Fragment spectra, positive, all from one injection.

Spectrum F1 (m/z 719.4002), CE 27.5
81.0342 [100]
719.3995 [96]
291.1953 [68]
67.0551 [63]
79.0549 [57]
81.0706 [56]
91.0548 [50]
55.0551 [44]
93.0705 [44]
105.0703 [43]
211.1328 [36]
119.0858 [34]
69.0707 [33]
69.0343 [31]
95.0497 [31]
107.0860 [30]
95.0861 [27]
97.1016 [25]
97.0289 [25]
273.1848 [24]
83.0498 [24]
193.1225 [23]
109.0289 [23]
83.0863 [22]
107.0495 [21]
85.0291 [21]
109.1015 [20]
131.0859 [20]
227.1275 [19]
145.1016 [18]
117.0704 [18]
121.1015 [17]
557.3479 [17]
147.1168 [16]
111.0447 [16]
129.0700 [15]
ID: Mass differences fit C6H10O5 to 557.3479. Fragments with one fitting formula: 147.1168 C11H15+, 145.1016 C11H13+, 131.0859 C10H11+, 129.0700 C10H9+, 121.1015 C9H13+, 119.0858 C9H11+, 117.0704 C9H9+, 111.0447 C6H7O2+, 109.1015 C8H13+, 109.0289 C6H5O2+, 107.0860 C8H11+, 107.0495 C7H7O+, 105.0703 C8H9+, 97.1016 C7H13+, 97.0289 C5H5O2+, 95.0861 C7H11+, 95.0497 C6H7O+, 93.0705 C7H9+, 91.0548 C7H7+. Possible markers: 91.0548 (benzyl or tropylium). No formula scored well. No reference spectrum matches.

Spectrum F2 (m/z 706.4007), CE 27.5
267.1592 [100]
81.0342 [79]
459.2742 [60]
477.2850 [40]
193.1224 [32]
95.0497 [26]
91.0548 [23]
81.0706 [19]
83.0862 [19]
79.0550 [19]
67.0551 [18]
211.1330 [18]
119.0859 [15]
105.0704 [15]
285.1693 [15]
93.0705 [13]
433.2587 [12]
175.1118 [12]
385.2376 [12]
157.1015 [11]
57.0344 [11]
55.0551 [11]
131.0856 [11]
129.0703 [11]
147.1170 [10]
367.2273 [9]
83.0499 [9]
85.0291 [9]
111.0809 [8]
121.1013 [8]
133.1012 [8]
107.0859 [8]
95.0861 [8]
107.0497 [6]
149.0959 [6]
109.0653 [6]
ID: C34H60NO14+; most likely C34H56O14 as [M+NH4]+. No structure assigned.
Assigned peaks: 55.0551: C4H7+ | 57.0344: C3H5O+ | 67.0551: C5H7+ | 79.0550: C6H7+ | 81.0342: C5H5O+ | 81.0706: C6H9+ | 83.0499: C5H7O+ | 83.0862: C6H11+ | 85.0291: C4H5O2+ | 91.0548: C7H7+ | 93.0705: C7H9+ | 95.0497: C6H7O+ | 95.0861: C7H11+ | 105.0704: C8H9+ | 107.0497: C7H7O+ | 107.0859: C8H11+ | 109.0653: C7H9O+ | 111.0809: C7H11O+ | 119.0859: C9H11+ | 121.1013: C9H13+ | 129.0703: C10H9+ | 131.0856: C10H11+ | 133.1012: C10H13+ | 147.1170: C11H15+ | 149.0959: C10H13O+ | 157.1015: C12H13+ | 175.1118: C12H15O+ | 193.1224: C12H17O2+ | 211.1330: C12H19O3+ | 267.1592: C15H23O4+ | 285.1693: C15H25O5+ | 367.2273: C24H31O3+ | 385.2376: C24H33O4+

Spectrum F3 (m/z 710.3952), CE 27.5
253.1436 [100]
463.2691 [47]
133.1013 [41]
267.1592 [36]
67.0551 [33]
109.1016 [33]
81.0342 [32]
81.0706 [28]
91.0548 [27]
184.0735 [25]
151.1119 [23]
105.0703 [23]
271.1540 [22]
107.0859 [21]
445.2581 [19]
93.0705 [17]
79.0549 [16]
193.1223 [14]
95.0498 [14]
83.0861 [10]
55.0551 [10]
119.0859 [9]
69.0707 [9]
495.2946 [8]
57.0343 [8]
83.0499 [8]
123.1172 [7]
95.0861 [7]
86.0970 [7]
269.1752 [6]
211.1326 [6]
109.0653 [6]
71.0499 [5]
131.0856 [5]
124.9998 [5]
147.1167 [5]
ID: Best ion formula, uncertain: C33H60NO15+.
Assigned peaks: 55.0551: C4H7+ | 57.0343: C3H5O+ | 67.0551: C5H7+ | 69.0707: C5H9+ | 71.0499: C4H7O+ | 79.0549: C6H7+ | 81.0342: C5H5O+ | 81.0706: C6H9+ | 83.0499: C5H7O+ | 83.0861: C6H11+ | 91.0548: C7H7+ | 93.0705: C7H9+ | 95.0498: C6H7O+ | 95.0861: C7H11+ | 105.0703: C8H9+ | 107.0859: C8H11+ | 109.0653: C7H9O+ | 109.1016: C8H13+ | 119.0859: C9H11+ | 123.1172: C9H15+ | 131.0856: C10H11+ | 133.1013: C10H13+ | 147.1167: C11H15+ | 151.1119: C10H15O+ | 184.0735: C9H12O4+• | 193.1223: C12H17O2+ | 211.1326: C12H19O3+ | 253.1436: C14H21O4+ | 267.1592: C15H23O4+ | 269.1752: C15H25O4+ | 271.1540: C14H23O5+

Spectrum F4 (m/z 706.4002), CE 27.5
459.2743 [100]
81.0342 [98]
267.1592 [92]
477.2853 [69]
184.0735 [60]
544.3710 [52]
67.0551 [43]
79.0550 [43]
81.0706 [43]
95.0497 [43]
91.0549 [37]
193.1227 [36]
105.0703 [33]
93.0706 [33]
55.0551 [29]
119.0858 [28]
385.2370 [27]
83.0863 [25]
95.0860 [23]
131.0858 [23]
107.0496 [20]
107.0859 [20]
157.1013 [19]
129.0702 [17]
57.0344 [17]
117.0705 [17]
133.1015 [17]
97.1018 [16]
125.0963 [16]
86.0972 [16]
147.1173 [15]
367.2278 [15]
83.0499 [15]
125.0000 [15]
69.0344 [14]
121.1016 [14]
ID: Fragments with one fitting formula: 157.1013 C12H13+, 147.1173 C11H15+, 133.1015 C10H13+, 131.0858 C10H11+, 129.0702 C10H9+, 125.0963 C8H13O+, 121.1016 C9H13+, 119.0858 C9H11+, 117.0705 C9H9+, 107.0859 C8H11+, 107.0496 C7H7O+, 105.0703 C8H9+, 97.1018 C7H13+, 95.0860 C7H11+, 95.0497 C6H7O+, 91.0549 C7H7+. Possible markers: 91.0549 (benzyl or tropylium). Candidate ion formulas, none certain: C38H62NO7P2+ 0.12. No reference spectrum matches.

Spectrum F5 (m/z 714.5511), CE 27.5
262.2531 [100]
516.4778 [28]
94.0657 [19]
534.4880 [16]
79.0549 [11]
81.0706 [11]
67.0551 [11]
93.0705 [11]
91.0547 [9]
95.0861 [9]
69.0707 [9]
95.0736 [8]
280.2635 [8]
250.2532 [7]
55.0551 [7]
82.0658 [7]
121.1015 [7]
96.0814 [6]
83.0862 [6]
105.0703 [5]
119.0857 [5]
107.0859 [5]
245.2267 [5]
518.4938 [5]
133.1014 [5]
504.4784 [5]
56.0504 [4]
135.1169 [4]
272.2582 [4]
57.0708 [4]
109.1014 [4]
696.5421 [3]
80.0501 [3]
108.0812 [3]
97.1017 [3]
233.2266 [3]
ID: Tentatively the lipid HexCer 34:2;O3 (C40H75NO9, [M+H]+).
Assigned peaks: 55.0551: C4H7+ | 56.0504: C3H6N+ | 67.0551: C5H7+ | 69.0707: C5H9+ | 79.0549: C6H7+ | 81.0706: C6H9+ | 82.0658: C5H8N+ | 83.0862: C6H11+ | 91.0547: C7H7+ | 93.0705: C7H9+ | 94.0657: C6H8N+ | 95.0861: C7H11+ | 96.0814: C6H10N+ | 105.0703: C8H9+ | 107.0859: C8H11+ | 119.0857: C9H11+ | 121.1015: C9H13+ | 133.1014: C10H13+ | 135.1169: C10H15+ | 245.2267: C18H29+ | 250.2532: C17H32N+ | 262.2531: C18H32N+ | 272.2582: C16H34NO2+ | 280.2635: C18H34NO+ | 504.4784: C33H62NO2+ | 516.4778: C34H62NO2+ | 518.4938: C34H64NO2+ | 534.4880: C34H64NO3+

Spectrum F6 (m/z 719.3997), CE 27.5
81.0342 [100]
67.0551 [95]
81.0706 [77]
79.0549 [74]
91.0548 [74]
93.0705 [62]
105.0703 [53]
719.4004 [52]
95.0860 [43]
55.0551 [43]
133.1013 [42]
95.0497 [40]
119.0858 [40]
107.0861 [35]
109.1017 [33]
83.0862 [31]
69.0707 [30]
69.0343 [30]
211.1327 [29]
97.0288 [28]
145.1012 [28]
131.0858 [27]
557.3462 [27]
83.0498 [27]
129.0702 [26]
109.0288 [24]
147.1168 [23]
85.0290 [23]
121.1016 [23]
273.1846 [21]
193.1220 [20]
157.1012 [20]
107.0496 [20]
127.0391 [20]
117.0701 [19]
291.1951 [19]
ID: Fragments with one fitting formula: 157.1012 C12H13+, 147.1168 C11H15+, 145.1012 C11H13+, 133.1013 C10H13+, 131.0858 C10H11+, 129.0702 C10H9+, 127.0391 C6H7O3+, 121.1016 C9H13+, 119.0858 C9H11+, 117.0701 C9H9+, 109.1017 C8H13+, 109.0288 C6H5O2+, 107.0861 C8H11+, 107.0496 C7H7O+, 105.0703 C8H9+, 97.0288 C5H5O2+, 95.0860 C7H11+, 95.0497 C6H7O+, 93.0705 C7H9+, 91.0548 C7H7+, 85.0290 C4H5O2+, 83.0498 C5H7O+. Possible markers: 91.0548 (benzyl or tropylium). No formula scored well. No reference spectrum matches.

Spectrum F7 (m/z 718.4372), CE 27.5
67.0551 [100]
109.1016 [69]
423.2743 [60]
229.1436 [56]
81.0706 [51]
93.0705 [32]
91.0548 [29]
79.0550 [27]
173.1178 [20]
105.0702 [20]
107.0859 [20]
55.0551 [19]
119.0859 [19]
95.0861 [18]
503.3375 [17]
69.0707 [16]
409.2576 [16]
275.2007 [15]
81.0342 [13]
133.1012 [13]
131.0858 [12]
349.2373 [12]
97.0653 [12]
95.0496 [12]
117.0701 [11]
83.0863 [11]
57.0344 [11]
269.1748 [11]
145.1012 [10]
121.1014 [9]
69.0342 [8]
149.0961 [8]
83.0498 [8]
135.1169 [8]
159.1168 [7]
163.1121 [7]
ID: C36H64NO13+; most likely C36H60O13 as [M+NH4]+. No structure assigned.
Assigned peaks: 55.0551: C4H7+ | 57.0344: C3H5O+ | 67.0551: C5H7+ | 69.0342: C4H5O+ | 69.0707: C5H9+ | 79.0550: C6H7+ | 81.0342: C5H5O+ | 81.0706: C6H9+ | 83.0498: C5H7O+ | 83.0863: C6H11+ | 91.0548: C7H7+ | 93.0705: C7H9+ | 95.0496: C6H7O+ | 95.0861: C7H11+ | 97.0653: C6H9O+ | 105.0702: C8H9+ | 107.0859: C8H11+ | 109.1016: C8H13+ | 117.0701: C9H9+ | 119.0859: C9H11+ | 121.1014: C9H13+ | 131.0858: C10H11+ | 133.1012: C10H13+ | 135.1169: C10H15+ | 145.1012: C11H13+ | 149.0961: C10H13O+ | 159.1168: C12H15+ | 163.1121: C11H15O+ | 173.1178: C9H17O3+ | 229.1436: C12H21O4+ | 269.1748: C15H25O4+ | 275.2007: C18H27O2+ | 349.2373: C21H33O4+ | 423.2743: C24H39O6+

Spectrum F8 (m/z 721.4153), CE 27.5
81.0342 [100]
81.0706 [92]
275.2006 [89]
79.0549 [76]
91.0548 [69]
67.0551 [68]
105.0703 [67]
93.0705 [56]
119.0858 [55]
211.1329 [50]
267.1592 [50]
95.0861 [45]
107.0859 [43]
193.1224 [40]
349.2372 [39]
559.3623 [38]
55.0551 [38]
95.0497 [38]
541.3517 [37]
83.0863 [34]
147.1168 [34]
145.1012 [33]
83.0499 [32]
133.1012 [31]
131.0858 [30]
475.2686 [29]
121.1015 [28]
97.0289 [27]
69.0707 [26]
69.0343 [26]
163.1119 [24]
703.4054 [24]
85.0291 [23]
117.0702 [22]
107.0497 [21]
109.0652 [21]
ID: C39H61O12+; most likely C39H60O12 as [M+H]+. No structure assigned.
Assigned peaks: 55.0551: C4H7+ | 67.0551: C5H7+ | 69.0343: C4H5O+ | 69.0707: C5H9+ | 79.0549: C6H7+ | 81.0342: C5H5O+ | 81.0706: C6H9+ | 83.0499: C5H7O+ | 83.0863: C6H11+ | 85.0291: C4H5O2+ | 91.0548: C7H7+ | 93.0705: C7H9+ | 95.0497: C6H7O+ | 95.0861: C7H11+ | 97.0289: C5H5O2+ | 105.0703: C8H9+ | 107.0497: C7H7O+ | 107.0859: C8H11+ | 109.0652: C7H9O+ | 117.0702: C9H9+ | 119.0858: C9H11+ | 121.1015: C9H13+ | 131.0858: C10H11+ | 133.1012: C10H13+ | 145.1012: C11H13+ | 147.1168: C11H15+ | 163.1119: C11H15O+ | 193.1224: C12H17O2+ | 211.1329: C12H19O3+ | 267.1592: C15H23O4+ | 275.2006: C18H27O2+ | 349.2372: C21H33O4+ | 475.2686: C27H39O7+ | 541.3517: C33H49O6+ | 559.3623: C33H51O7+ | 703.4054: C39H59O11+ (loss of H2O)

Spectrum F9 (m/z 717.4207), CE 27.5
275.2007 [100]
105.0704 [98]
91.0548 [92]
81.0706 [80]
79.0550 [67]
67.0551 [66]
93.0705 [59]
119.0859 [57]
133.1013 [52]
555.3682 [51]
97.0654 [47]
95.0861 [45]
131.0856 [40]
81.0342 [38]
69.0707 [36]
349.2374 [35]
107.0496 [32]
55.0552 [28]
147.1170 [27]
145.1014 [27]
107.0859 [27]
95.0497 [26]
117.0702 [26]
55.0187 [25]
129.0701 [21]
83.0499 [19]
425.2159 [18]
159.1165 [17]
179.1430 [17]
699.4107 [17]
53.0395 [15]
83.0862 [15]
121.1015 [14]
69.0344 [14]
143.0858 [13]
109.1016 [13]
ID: Mass differences fit H2O to 699.4107, C6H10O5 to 555.3682. Candidate ion formulas, none certain: C40H61O11+ 0.82. If right, neutral C40H60O11, [M+H]+. Assuming C40H61O11+: main product ions: 699.4107 C40H59O10+, 555.3682 C34H51O6+, 349.2374 C21H33O4+, 275.2007 C18H27O2+, 179.1430 C12H19O+, 159.1165 C12H15+, 147.1170 C11H15+, 145.1014 C11H13+, 143.0858 C11H11+, 133.1013 C10H13+, 131.0856 C10H11+, 129.0701 C10H9+, 121.1015 C9H13+, 119.0859 C9H11+, 117.0702 C9H9+, 109.1016 C8H13+, 107.0859 C8H11+, 107.0496 C7H7O+, 105.0704 C8H9+, 97.0654 C6H9O+, 95.0861 C7H11+, 95.0497 C6H7O+, 93.0705 C7H9+, 91.0548 C7H7+, 83.0862 C6H11+, 83.0499 C5H7O+, 81.0706 C6H9+, 81.0342 C5H5O+, 79.0550 C6H7+, 69.0707 C5H9+, 69.0344 C4H5O+, 67.0551 C5H7+, 55.0552 C4H7+, 55.0187 C3H3O+, 53.0395 C4H5+. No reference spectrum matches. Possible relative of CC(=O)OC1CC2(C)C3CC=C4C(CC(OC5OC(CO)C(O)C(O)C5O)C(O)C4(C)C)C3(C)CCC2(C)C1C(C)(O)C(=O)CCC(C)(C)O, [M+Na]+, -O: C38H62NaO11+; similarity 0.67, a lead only.

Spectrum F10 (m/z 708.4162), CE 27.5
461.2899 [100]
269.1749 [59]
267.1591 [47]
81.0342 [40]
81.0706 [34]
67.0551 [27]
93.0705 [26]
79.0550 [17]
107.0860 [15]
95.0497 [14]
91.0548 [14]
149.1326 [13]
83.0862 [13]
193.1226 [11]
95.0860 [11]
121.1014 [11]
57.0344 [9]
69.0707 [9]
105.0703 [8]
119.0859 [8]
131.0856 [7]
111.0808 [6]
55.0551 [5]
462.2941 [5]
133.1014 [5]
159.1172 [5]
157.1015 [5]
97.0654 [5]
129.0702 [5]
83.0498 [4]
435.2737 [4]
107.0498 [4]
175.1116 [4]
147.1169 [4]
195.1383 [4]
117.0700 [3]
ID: Best ion formula, uncertain: C34H62NO14+.
Assigned peaks: 55.0551: C4H7+ | 57.0344: C3H5O+ | 67.0551: C5H7+ | 69.0707: C5H9+ | 79.0550: C6H7+ | 81.0342: C5H5O+ | 81.0706: C6H9+ | 83.0498: C5H7O+ | 83.0862: C6H11+ | 91.0548: C7H7+ | 93.0705: C7H9+ | 95.0497: C6H7O+ | 95.0860: C7H11+ | 97.0654: C6H9O+ | 105.0703: C8H9+ | 107.0498: C7H7O+ | 107.0860: C8H11+ | 111.0808: C7H11O+ | 119.0859: C9H11+ | 121.1014: C9H13+ | 129.0702: C10H9+ | 131.0856: C10H11+ | 133.1014: C10H13+ | 149.1326: C11H17+ | 157.1015: C12H13+ | 159.1172: C12H15+ | 193.1226: C12H17O2+ | 267.1591: C15H23O4+ | 269.1749: C15H25O4+

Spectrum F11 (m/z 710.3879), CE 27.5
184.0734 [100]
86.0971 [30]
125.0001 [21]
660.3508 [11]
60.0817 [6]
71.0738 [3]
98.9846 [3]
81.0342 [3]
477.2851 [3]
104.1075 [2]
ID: Candidate ion formulas, none certain: C33H61NO13P+ 0.60; C38H57NNaO10+ 0.20. Assuming C33H61NO13P+: fragments: 660.3508 C32H55NO11P+, 184.0734 C5H15NO4P+, 125.0001 C2H6O4P+, 86.0971 C5H12N+, 60.0817 C3H10N+. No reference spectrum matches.

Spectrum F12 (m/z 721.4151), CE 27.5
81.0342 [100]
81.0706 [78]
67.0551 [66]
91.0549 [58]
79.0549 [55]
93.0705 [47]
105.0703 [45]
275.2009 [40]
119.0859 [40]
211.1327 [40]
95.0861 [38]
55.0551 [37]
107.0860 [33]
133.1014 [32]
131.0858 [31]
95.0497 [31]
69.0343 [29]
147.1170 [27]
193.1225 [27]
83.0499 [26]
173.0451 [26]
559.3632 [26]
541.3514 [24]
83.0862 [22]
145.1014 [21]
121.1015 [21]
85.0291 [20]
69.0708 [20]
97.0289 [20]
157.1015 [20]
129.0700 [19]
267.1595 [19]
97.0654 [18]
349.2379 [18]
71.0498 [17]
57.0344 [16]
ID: C39H61O12+; most likely C39H60O12 as [M+H]+. No structure assigned.
Assigned peaks: 55.0551: C4H7+ | 57.0344: C3H5O+ | 67.0551: C5H7+ | 69.0343: C4H5O+ | 69.0708: C5H9+ | 71.0498: C4H7O+ | 79.0549: C6H7+ | 81.0342: C5H5O+ | 81.0706: C6H9+ | 83.0499: C5H7O+ | 83.0862: C6H11+ | 85.0291: C4H5O2+ | 91.0549: C7H7+ | 93.0705: C7H9+ | 95.0497: C6H7O+ | 95.0861: C7H11+ | 97.0289: C5H5O2+ | 97.0654: C6H9O+ | 105.0703: C8H9+ | 107.0860: C8H11+ | 119.0859: C9H11+ | 121.1015: C9H13+ | 129.0700: C10H9+ | 131.0858: C10H11+ | 133.1014: C10H13+ | 145.1014: C11H13+ | 147.1170: C11H15+ | 157.1015: C12H13+ | 173.0451: C7H9O5+ | 193.1225: C12H17O2+ | 211.1327: C12H19O3+ | 267.1595: C15H23O4+ | 275.2009: C18H27O2+ | 349.2379: C21H33O4+ | 559.3632: C33H51O7+

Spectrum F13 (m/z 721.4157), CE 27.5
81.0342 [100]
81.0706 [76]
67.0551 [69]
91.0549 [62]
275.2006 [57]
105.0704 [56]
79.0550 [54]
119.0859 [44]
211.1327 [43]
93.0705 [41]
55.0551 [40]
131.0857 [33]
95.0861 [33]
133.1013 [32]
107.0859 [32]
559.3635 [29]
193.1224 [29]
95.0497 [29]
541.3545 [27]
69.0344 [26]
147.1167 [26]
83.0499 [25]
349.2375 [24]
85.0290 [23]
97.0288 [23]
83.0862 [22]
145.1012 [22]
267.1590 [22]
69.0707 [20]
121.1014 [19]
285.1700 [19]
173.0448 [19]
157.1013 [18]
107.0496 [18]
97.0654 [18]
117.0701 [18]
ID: C39H61O12+; most likely C39H60O12 as [M+H]+. No structure assigned.
Assigned peaks: 55.0551: C4H7+ | 67.0551: C5H7+ | 69.0344: C4H5O+ | 69.0707: C5H9+ | 79.0550: C6H7+ | 81.0342: C5H5O+ | 81.0706: C6H9+ | 83.0499: C5H7O+ | 83.0862: C6H11+ | 85.0290: C4H5O2+ | 91.0549: C7H7+ | 93.0705: C7H9+ | 95.0497: C6H7O+ | 95.0861: C7H11+ | 97.0288: C5H5O2+ | 97.0654: C6H9O+ | 105.0704: C8H9+ | 107.0496: C7H7O+ | 107.0859: C8H11+ | 117.0701: C9H9+ | 119.0859: C9H11+ | 121.1014: C9H13+ | 131.0857: C10H11+ | 133.1013: C10H13+ | 145.1012: C11H13+ | 147.1167: C11H15+ | 157.1013: C12H13+ | 173.0448: C7H9O5+ | 193.1224: C12H17O2+ | 211.1327: C12H19O3+ | 267.1590: C15H23O4+ | 275.2006: C18H27O2+ | 285.1700: C15H25O5+ | 349.2375: C21H33O4+ | 541.3545: C33H49O6+ | 559.3635: C33H51O7+

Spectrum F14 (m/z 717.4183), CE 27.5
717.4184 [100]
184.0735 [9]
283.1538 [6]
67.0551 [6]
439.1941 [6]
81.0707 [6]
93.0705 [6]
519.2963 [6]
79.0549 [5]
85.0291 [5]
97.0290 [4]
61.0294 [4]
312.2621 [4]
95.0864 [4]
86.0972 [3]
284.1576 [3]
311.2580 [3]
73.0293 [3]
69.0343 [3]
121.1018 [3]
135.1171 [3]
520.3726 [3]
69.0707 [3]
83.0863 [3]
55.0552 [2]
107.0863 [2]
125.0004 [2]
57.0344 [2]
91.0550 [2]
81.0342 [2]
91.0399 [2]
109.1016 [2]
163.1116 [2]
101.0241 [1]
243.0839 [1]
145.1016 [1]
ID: Fragments with one fitting formula: 163.1116 C11H15O+, 145.1016 C11H13+, 135.1171 C10H15+, 121.1018 C9H13+, 109.1016 C8H13+, 97.0290 C5H5O2+, 93.0705 C7H9+. No formula scored well. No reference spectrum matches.

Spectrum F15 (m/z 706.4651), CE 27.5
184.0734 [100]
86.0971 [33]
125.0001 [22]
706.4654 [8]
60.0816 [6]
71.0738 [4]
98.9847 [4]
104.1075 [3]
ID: Ion formula C36H69NO10P+; adduct and structure open.
Assigned peaks: 60.0816: C3H10N+ | 86.0971: C5H12N+ | 125.0001: C2H6O4P+ | 184.0734: C5H15NO4P+ | 706.4654: C36H69NO10P+ (precursor)

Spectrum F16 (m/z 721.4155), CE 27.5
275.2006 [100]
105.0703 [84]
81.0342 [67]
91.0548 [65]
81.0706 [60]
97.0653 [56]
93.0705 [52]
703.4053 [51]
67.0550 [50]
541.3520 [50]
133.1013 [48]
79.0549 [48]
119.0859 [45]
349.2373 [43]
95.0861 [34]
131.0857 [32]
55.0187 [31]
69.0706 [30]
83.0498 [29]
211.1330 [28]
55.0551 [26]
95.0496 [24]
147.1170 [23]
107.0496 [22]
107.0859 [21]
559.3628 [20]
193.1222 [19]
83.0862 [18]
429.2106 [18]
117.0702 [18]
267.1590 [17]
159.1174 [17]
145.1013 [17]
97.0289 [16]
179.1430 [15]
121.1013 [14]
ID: C39H61O12+; most likely C39H60O12 as [M+H]+. No structure assigned.
Assigned peaks: 55.0187: C3H3O+ | 55.0551: C4H7+ | 67.0550: C5H7+ | 69.0706: C5H9+ | 79.0549: C6H7+ | 81.0342: C5H5O+ | 81.0706: C6H9+ | 83.0498: C5H7O+ | 83.0862: C6H11+ | 91.0548: C7H7+ | 93.0705: C7H9+ | 95.0496: C6H7O+ | 95.0861: C7H11+ | 97.0289: C5H5O2+ | 97.0653: C6H9O+ | 105.0703: C8H9+ | 107.0496: C7H7O+ | 107.0859: C8H11+ | 117.0702: C9H9+ | 119.0859: C9H11+ | 121.1013: C9H13+ | 131.0857: C10H11+ | 133.1013: C10H13+ | 145.1013: C11H13+ | 147.1170: C11H15+ | 159.1174: C12H15+ | 179.1430: C12H19O+ | 193.1222: C12H17O2+ | 211.1330: C12H19O3+ | 267.1590: C15H23O4+ | 275.2006: C18H27O2+ | 349.2373: C21H33O4+ | 541.3520: C33H49O6+ | 559.3628: C33H51O7+ | 703.4053: C39H59O11+ (loss of H2O)

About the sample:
Source given for the study: Syzygium hancei
Mass spectrometer: Q Exactive
Title: Reference metabolome of Syzygium hancei, several tissues, redundant spectra removed
